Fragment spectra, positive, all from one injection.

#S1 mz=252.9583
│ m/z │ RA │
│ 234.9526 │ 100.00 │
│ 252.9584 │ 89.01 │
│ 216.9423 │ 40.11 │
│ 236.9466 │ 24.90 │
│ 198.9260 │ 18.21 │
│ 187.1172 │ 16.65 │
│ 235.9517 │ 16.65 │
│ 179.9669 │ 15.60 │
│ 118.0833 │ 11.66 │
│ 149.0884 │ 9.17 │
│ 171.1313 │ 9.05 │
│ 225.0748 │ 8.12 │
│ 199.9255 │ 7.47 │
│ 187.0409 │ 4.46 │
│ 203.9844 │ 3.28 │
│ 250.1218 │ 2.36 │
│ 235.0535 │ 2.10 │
Reads as inorganic or metal-containing ion. Retention time: 1.1 min.

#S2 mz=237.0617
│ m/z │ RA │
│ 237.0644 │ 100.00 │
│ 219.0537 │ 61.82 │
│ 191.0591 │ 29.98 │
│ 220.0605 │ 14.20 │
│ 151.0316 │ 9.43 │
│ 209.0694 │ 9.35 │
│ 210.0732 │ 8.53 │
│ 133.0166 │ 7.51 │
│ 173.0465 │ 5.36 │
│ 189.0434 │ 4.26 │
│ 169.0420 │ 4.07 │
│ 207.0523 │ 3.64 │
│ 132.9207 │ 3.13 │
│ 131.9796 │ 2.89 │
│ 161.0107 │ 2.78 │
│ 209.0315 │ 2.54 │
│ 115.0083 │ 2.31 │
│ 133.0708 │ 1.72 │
Reads as metal adduct ion. A better scan would help confirm this. Retention time: 0.8 min.

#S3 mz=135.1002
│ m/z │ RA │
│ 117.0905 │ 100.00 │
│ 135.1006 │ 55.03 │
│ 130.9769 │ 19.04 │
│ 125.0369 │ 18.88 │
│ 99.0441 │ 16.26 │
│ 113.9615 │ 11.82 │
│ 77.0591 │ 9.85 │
Likely formula C6H14O3 ([M+H]+, ion C6H15O3+). A better scan would help confirm this. Retention time: 0.9 min.
Peak formulas, by exact mass: 77.0591: C3H9O2+ loss of C3H6O; 117.0905: C6H13O2+ loss of H2O; 135.1006: C6H15O3+ (precursor)

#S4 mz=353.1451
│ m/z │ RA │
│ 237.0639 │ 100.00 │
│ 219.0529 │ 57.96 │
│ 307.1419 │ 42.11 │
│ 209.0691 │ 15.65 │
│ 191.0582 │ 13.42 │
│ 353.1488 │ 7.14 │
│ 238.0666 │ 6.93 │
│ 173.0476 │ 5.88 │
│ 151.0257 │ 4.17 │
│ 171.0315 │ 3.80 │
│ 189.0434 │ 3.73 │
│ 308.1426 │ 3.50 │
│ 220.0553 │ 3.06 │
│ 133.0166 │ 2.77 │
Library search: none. Formula candidates: C15H21N4O6+, score 0.17. Mass differences fit CH2O2 to 307.1419. Retention time: 0.8 min.

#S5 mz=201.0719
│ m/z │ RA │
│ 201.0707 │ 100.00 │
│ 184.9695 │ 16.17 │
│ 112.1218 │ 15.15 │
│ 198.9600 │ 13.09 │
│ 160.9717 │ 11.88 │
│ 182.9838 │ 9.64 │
Reads as inorganic or metal-containing ion. A better scan would help confirm this. Retention time: 1.1 min.

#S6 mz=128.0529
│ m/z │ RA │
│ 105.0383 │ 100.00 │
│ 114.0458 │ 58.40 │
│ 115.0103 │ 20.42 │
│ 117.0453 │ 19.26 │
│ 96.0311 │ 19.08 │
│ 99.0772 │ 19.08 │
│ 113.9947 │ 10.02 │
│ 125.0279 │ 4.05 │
Tentative composition C6H10NS+. A better scan would help confirm this. Much of the strong signal is not assigned to this ion. Retention time: 1.0 min.

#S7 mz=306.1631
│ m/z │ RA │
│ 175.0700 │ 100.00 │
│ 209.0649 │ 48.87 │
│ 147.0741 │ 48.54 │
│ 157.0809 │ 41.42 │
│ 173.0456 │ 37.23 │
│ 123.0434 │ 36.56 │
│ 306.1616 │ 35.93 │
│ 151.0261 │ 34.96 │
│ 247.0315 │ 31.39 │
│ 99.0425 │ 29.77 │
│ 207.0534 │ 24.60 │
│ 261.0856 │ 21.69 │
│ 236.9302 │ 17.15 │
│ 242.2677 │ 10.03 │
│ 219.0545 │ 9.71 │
Tentative composition C12H24N3O6+. A better scan would help confirm this. Retention time: 1.0 min.
Peak formulas, by exact mass: 123.0434: C7H7O2+; 173.0456: C7H9O5+; 175.0700: C6H11N2O4+
Possible structures for C12H23N3O6 [M+H]+ (probability): 7% Ser-Ser-Leu, CC(C)CC(NC(=O)C(CO)NC(=O)C(N)CO)C(=O)O; 6% Ser-Ser-Ile, CCC(C)C(NC(=O)C(CO)NC(=O)C(N)CO)C(=O)O; 87% other

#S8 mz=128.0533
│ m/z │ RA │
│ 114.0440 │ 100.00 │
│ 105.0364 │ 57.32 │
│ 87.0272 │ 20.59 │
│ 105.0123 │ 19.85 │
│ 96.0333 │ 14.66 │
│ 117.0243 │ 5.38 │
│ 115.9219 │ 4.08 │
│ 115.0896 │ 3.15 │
Tentative composition C6H10NS+. A better scan would help confirm this. Much of the strong signal is not assigned to this ion. Retention time: 0.9 min.

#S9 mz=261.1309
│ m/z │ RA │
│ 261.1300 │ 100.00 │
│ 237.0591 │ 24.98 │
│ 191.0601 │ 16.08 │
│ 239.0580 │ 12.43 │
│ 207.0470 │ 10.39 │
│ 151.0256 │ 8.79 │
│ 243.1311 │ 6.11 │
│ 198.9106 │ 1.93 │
Tentative composition C10H22NaO6+. This ion alone may not settle the call. Retention time: 1.0 min.

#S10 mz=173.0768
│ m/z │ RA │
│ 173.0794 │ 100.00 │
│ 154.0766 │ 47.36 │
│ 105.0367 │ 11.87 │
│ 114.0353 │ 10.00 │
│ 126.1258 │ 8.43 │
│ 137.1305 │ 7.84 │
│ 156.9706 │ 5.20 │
Tentative composition C6H14NaO4+. This ion alone may not settle the call. Retention time: 1.0 min.

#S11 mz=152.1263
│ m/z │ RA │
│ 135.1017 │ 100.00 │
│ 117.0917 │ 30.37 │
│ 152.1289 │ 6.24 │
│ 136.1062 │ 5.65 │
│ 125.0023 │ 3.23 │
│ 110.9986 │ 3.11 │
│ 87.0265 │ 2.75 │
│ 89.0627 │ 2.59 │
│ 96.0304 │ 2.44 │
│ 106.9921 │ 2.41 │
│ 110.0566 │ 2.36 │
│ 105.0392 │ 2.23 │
Likely formula C6H14O3 ([M+NH4]+, ion C6H18NO3+). A better scan would help confirm this. Retention time: 0.9 min.
Peak formulas, by exact mass: 117.0917: C6H13O2+ loss of H2O + NH3; 135.1017: C6H15O3+ loss of NH3; 152.1289: C6H18NO3+ (precursor)
Possible structures for C6H14O3 [M+NH4]+ (probability): 11% 1,1'-oxydi-2-propanol, CC(O)COCC(C)O; 9% 2-(2-Ethoxyethoxy)ethanol, CCOCCOCCO; 80% other

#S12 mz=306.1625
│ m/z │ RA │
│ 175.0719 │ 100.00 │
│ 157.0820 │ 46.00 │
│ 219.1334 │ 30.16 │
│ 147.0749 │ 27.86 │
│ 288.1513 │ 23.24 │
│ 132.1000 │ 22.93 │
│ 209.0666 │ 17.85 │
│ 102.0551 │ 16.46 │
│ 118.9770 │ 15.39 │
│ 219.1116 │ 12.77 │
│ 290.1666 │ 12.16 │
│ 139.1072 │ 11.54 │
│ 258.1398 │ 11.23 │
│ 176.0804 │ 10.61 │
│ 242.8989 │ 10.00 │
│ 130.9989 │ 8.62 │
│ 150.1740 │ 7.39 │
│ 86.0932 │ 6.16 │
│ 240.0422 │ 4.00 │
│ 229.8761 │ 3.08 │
Likely formula C12H23N3O6 ([M+H]+, ion C12H24N3O6+). A better scan would help confirm this. Retention time: 1.0 min.
Peak formulas, by exact mass: 102.0551: C4H8NO2+; 130.9989: C4H3O5+; 147.0749: C5H11N2O3+; 175.0719: C6H11N2O4+; 176.0804: C9H10N3O+; 219.1334: C9H19N2O4+ loss of C3H5NO2
Possible structures for C12H23N3O6 [M+H]+ (probability): 11% Ser-Ser-Leu, CC(C)CC(NC(=O)C(CO)NC(=O)C(N)CO)C(=O)O; 9% Ser-Ser-Ile, CCC(C)C(NC(=O)C(CO)NC(=O)C(N)CO)C(=O)O; 80% other

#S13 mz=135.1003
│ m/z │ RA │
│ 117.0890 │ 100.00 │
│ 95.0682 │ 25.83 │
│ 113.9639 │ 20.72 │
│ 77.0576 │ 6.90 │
The ion is C6H15O3+. A better scan would help confirm this. Retention time: 0.8 min.

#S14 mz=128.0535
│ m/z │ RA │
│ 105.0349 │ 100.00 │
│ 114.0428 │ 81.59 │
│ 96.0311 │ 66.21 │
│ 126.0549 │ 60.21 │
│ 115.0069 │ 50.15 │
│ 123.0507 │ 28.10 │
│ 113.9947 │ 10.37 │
Tentative composition C6H10NS+. A better scan would help confirm this. Much of the strong signal is not assigned to this ion. Retention time: 1.0 min.

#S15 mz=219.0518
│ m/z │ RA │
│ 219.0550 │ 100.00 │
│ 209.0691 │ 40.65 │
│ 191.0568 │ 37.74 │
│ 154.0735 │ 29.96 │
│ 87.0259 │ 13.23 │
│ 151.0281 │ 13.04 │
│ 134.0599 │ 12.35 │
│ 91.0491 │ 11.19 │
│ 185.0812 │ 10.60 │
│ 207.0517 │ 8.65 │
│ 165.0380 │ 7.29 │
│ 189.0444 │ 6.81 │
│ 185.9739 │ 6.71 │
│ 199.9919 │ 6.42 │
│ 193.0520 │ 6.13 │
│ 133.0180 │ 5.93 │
Likely calcium adduct ion: CaC7H15O5+. A better scan would help confirm this. Retention time: 1.1 min.

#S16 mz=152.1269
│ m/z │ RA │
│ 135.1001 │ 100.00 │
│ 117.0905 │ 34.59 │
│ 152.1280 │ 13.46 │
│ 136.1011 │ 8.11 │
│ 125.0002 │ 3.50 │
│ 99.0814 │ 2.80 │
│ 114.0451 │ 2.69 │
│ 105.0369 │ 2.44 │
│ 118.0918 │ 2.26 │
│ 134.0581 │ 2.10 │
Likely formula C6H14O3 ([M+NH4]+, ion C6H18NO3+). Class: Organooxygen compounds. Retention time: 0.9 min.
Peak formulas, by exact mass: 117.0905: C6H13O2+ loss of H2O + NH3; 135.1001: C6H15O3+ loss of NH3; 152.1280: C6H18NO3+ (precursor)
Possible structures for C6H14O3 [M+NH4]+ (probability): 17% 1,1'-oxydi-2-propanol, CC(O)COCC(C)O; 12% poly(propylene glycol) macromolecule, CC(O)COC(C)CO; 7% 3-(3-hydroxypropoxy)propan-1-ol, OCCCOCCCO; 64% other

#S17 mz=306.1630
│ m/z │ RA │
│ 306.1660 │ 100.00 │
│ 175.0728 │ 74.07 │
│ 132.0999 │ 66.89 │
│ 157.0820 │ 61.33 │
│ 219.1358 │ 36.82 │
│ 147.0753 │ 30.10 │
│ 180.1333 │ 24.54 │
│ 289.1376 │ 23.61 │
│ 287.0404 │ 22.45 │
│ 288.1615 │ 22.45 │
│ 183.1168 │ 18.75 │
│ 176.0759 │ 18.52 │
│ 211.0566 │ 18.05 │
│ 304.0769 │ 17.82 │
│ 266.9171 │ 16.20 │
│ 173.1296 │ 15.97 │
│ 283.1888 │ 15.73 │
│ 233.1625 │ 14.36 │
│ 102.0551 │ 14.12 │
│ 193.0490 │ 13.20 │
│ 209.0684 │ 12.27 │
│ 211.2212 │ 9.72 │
Tentative composition C12H24N3O6+. A better scan would help confirm this. Retention time: 0.9 min.

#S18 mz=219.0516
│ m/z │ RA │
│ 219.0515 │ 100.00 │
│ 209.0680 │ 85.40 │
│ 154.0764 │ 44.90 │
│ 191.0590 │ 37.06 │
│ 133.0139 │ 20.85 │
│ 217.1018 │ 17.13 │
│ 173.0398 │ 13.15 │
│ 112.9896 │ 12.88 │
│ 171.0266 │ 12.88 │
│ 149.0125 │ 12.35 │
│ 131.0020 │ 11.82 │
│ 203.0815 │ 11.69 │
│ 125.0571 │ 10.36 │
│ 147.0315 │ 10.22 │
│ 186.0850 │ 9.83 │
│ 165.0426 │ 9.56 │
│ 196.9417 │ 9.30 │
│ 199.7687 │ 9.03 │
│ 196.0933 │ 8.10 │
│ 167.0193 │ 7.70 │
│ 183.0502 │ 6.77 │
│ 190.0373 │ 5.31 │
Likely calcium adduct ion: CaC7H15O5+. A better scan would help confirm this. Retention time: 1.1 min.

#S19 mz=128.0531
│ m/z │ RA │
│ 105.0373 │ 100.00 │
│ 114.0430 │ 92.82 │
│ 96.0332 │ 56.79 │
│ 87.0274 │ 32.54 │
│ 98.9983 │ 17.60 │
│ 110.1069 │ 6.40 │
The ion is C6H10NS+. A better scan would help confirm this. Much of the strong signal is not assigned to this ion. Retention time: 0.9 min.

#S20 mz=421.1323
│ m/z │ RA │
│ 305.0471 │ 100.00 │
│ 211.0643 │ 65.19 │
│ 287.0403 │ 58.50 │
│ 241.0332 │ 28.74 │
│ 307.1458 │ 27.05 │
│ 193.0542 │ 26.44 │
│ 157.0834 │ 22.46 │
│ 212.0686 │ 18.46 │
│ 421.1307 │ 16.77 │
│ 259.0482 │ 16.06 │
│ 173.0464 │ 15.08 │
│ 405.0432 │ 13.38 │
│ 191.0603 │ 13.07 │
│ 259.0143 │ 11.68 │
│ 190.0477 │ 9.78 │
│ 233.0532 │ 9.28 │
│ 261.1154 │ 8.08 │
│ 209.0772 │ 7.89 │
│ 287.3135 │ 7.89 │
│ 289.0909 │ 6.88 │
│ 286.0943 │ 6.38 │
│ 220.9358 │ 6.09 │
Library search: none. Formula candidates: C22H21N4O3S+, score 0.08. Retention time: 0.9 min.

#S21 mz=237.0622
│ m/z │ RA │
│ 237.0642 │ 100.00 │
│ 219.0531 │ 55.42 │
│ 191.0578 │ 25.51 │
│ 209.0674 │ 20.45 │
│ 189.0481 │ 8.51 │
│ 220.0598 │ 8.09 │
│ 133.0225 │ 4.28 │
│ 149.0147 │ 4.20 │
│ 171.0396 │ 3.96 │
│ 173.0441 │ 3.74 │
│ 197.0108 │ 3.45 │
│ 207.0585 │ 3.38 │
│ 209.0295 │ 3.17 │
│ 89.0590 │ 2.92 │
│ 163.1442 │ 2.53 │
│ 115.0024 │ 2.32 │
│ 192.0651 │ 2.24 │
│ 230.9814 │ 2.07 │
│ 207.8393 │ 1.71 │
Reads as metal adduct ion. Retention time: 0.9 min.

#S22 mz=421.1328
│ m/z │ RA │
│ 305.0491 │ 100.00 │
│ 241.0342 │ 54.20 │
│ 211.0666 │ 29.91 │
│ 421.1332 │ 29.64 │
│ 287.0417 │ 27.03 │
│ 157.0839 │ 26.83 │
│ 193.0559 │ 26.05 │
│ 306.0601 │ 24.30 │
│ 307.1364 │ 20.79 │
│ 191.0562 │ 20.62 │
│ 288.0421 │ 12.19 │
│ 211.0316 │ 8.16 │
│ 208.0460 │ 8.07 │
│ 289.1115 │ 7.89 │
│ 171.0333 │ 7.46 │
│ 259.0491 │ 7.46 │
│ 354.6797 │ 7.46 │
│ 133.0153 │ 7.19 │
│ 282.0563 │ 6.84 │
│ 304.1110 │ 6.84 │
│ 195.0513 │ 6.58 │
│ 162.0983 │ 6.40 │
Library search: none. Formula candidates: C22H21N4O3S+, score 0.09. Retention time: 0.9 min.

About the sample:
Species: Homo sapiens
Mass spectrometer: maXis
Preparation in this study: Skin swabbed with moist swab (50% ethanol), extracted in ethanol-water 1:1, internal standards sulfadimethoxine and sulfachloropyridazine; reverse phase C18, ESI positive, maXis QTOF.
This injection: clinical group: healthy; material: facial skin swab; extract: ethanol-water 1:1; method: C18 reverse phase, ESI positive, maXis
Dataset: Shiseido skin samples
Tags: skin, beauty products
